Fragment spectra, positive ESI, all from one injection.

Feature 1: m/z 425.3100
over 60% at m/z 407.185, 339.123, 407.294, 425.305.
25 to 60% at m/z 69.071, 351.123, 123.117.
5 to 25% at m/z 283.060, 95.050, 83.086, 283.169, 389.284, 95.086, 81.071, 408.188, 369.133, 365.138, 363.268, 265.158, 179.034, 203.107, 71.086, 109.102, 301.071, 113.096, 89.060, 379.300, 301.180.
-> Small ions: 123.117 C9H15+, 113.096 C7H13O+, 109.102 C8H13+, 95.086 C7H11+, 95.050 C6H7O+, 89.060 C4H9O2+, 83.086 C6H11+, 81.071 C6H9+, 71.086 C5H11+, 69.071 C5H9+. No confident formula. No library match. RT 49.9 min.

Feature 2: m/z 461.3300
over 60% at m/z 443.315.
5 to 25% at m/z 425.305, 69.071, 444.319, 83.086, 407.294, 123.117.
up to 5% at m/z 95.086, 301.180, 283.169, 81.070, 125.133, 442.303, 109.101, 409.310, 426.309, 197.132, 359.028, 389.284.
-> Small ions: 123.117 C9H15+, 83.086 C6H11+, 69.071 C5H9+. No confident formula. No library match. RT 49.9 min.

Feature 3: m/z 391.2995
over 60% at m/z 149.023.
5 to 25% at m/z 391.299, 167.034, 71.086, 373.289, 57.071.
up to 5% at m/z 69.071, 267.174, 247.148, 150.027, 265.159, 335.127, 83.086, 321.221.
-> The ion is C28H39O+. Another ion of the same compound would help confirm this. Some main peaks are unassigned, so the spectrum may be mixed. RT 50.1 min.

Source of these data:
Sample origin: Aspergillus nidulans
MS platform: Q Exactive
Preparation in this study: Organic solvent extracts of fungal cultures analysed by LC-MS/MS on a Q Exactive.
Genotype: wild type
Strain: FGSC A4
Extract: organic solvent extract
Data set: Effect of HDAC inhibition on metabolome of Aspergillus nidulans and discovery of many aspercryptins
